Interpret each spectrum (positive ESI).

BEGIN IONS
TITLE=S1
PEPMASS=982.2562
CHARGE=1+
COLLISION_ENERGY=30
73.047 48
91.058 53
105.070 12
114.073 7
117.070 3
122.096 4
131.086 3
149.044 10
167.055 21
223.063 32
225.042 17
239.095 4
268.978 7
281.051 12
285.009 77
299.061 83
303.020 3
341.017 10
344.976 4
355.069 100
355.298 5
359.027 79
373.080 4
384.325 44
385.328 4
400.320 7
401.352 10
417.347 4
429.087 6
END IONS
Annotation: Fragments with one fitting formula: 149.044 C5H9O5+, 105.070 C8H9+. tR 13.0 min.

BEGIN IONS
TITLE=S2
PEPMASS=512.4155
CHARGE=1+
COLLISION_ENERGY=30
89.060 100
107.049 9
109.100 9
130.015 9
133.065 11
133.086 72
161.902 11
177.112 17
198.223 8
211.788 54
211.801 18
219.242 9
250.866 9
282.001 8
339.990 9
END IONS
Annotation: [M+NH4]+ of C26H54O8; a weak lead is Dodecylheptaglycol, CCCCCCCCCCCCOCCOCCOCCOCCOCCOCCOCCO or something close to it. Likely class: Organooxygen compounds. A better scan would help confirm this. (p = 0.51). tR 13.0 min.
Peak assignments: 89.060 C4H9O2+; 107.049 C7H7O+; 109.100 C8H13+; 133.065 C9H9O+; 133.086 C6H13O3+; 177.112 C8H17O4+
Structure candidates for C26H54O8 [M+NH4]+, most likely first: Dodecylheptaglycol, CCCCCCCCCCCCOCCOCCOCCOCCOCCOCCOCCO: 51%; other: 49%

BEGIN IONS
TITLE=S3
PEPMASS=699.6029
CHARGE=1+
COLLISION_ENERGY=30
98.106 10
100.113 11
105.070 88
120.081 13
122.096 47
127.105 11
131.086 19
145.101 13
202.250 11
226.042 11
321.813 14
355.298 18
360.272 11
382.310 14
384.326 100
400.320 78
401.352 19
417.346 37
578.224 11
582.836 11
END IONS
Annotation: Best ion formula, uncertain: C44H79N2O4+. (p = 0.64). tR 13.0 min.
Peak assignments: 100.113 C6H14N+; 105.070 C8H9+; 120.081 C8H10N+; 122.096 C8H12N+; 131.086 C10H11+; 145.101 C11H13+; 384.326 C26H42NO+; 401.352 C26H45N2O+
Structure candidates for C44H78N2O4 [M+H]+, most likely first: CCCCCCC(O)CC=CCCCCCCCC(=O)NCc1cccc(CNC(=O)CCCCCCCCCCC(O)CCCCCC)c1 (in silico): 15%; other: 85%

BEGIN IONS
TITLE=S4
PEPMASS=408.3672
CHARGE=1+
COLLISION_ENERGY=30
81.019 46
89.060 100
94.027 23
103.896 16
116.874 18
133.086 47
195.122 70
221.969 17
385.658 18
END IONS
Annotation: Ion C22H50NO5+, likely [M+NH4]+ of C22H46O5; structure open. Likely class: Organooxygen compounds. (p = 0.78) The spectrum may be mixed. tR 13.0 min.
Peak assignments: 81.019 CH5O4+; 195.122 C8H19O5+
Structure candidates for C22H46O5 [M+NH4]+, most likely first: 2-[2-[2-(2-tetradecoxyethoxy)ethoxy]ethoxy]ethanol, CCCCCCCCCCCCCCOCCOCCOCCOCCO: 14%; CCCCCCCCCCCCC(C)OCCOCCOCCOCCO (in silico): 3%; other: 83%

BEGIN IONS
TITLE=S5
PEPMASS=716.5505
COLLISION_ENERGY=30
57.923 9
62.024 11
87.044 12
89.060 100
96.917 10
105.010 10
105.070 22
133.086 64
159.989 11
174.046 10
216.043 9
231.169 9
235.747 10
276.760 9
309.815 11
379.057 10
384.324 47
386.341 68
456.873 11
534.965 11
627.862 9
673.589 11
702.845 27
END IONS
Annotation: Best ion formula, uncertain: C36H78NO12+. This spectrum alone may not be enough to confirm it. (p = 0.72) The spectrum may be mixed. tR 13.0 min.
Peak assignments: 87.044 C4H7O2+; 89.060 C4H9O2+; 105.070 C8H9+; 133.086 C6H13O3+; 386.341 C26H44NO+

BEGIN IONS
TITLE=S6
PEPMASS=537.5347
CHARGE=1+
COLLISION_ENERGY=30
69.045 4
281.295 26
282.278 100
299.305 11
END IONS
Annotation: Ion formula C34H69N2O2+; adduct and structure open. tR 12.9 min.

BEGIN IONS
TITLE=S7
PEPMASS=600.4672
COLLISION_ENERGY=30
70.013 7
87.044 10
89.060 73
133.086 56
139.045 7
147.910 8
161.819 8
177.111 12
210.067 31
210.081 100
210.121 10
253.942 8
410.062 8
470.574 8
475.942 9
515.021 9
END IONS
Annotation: Ion formula C30H66NO10+; adduct and structure open. Likely class: Organooxygen compounds. (p = 1.00). tR 12.9 min.
Peak assignments: 87.044 C4H7O2+; 89.060 C4H9O2+; 133.086 C6H13O3+; 177.111 C8H17O4+

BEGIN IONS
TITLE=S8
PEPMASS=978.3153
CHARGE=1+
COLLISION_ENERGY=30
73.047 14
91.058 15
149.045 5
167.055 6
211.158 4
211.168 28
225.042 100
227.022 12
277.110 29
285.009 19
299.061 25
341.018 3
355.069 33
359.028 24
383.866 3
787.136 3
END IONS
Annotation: Likely siloxane background ion. (p = 0.95). tR 12.9 min.

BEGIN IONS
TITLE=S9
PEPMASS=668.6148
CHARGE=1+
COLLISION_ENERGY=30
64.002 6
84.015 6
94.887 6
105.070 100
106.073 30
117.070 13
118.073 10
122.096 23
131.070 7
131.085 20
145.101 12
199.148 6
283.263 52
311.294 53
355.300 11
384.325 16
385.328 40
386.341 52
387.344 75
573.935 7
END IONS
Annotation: Fragments with one fitting formula: 131.085 C10H11+, 131.070 C6H11O3+, 122.096 C8H12N+, 117.070 C9H9+, 105.070 C8H9+. tR 13.0 min.

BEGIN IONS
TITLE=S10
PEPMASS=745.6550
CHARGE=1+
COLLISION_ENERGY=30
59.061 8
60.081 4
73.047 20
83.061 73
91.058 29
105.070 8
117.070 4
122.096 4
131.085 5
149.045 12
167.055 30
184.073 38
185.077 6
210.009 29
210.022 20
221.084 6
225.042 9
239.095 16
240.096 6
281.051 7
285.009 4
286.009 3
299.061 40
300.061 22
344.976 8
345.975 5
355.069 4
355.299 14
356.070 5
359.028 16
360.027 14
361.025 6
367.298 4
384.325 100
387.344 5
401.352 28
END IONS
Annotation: Fragments with one fitting formula: 149.045 C5H9O5+, 105.070 C8H9+, 83.061 C4H7N2+, 59.061 C2H7N2+. The spectrum may be mixed. tR 13.0 min.

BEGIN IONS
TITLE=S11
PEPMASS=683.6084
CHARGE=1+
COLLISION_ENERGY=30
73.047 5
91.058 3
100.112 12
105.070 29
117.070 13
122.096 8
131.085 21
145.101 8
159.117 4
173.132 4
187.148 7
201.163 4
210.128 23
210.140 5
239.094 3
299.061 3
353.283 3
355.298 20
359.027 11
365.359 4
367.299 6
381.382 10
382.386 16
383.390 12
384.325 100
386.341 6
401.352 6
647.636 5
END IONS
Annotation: Fragments with one fitting formula: 145.101 C11H13+, 131.085 C10H11+, 122.096 C8H12N+, 117.070 C9H9+, 105.070 C8H9+, 100.112 C6H14N+. tR 13.0 min.

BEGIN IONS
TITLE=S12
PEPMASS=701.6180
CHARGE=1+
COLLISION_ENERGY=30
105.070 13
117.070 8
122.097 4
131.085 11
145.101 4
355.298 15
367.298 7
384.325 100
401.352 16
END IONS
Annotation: Best ion formula, uncertain: C44H81N2O4+. Likely class: Fatty Acyls. (p = 0.67). tR 12.9 min.
Peak assignments: 105.070 C8H9+; 117.070 C9H9+; 131.085 C10H11+
Structure candidates for C44H80N2O4 [M+H]+, most likely first: CCCCCCC(O)CCCCCCCCCCC(=O)NCc1cccc(CNC(=O)CCCCCCCCCCC(O)CCCCCC)c1: 51%; other: 49%

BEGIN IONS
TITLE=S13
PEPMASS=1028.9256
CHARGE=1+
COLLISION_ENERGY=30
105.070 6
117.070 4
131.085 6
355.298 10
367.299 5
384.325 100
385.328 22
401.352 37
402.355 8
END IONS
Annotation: Fragments with one fitting formula: 131.085 C10H11+, 105.070 C8H9+. tR 13.0 min.

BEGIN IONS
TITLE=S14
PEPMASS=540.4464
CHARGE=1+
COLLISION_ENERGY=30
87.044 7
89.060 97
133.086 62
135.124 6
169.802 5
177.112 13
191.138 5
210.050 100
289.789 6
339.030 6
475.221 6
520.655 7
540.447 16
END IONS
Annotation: Best ion formula, uncertain: C28H62NO8+. This spectrum alone may not be enough to confirm it. (p = 0.74). tR 12.9 min.
Peak assignments: 87.044 C4H7O2+; 540.447 C28H62NO8+ (precursor)
Structure candidates for C28H58O8 [M+NH4]+, most likely first: Poly THF n7, OCCCCOCCCCOCCCCOCCCCOCCCCOCCCCOCCCCO: 14%; other: 86%

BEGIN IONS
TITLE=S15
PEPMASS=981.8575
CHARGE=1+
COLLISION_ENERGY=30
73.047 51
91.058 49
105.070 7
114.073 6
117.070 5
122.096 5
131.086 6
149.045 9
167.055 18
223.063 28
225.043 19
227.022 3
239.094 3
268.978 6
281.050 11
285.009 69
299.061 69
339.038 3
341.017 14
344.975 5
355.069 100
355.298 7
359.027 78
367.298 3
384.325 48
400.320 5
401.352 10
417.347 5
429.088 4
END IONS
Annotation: Fragments with one fitting formula: 149.045 C5H9O5+, 131.086 C10H11+, 117.070 C9H9+, 105.070 C8H9+. The spectrum may be mixed. tR 13.0 min.

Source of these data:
MS platform: Thermo Q Exactive HF-X Orbitrap
Study design: Lipidomics of plasma lipoprotein fractions separated by size exclusion chromatography from transgenic mice carrying human PNPLA3 I148M or wild-type PNPLA3. The aim is to compare triglyceride abundance across VLDL fractions to assess VLDL secretion differences.
Preparation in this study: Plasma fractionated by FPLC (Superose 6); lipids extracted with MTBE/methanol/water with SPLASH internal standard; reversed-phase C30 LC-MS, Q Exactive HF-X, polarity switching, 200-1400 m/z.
Run type: pooled QC
Method: reversed phase C30, polarity switching
Sample metadata: chromatography: Reversed phase; Thermo Accucore C30 (150 x 2.1 mm, 2.6 µm); sec fraction: QC Pool
Project: Lipidomics characterization from plasma VLDL fractions isolated from human PNPLA3 wild type and human PNPLA3(I148M) knock in mice.
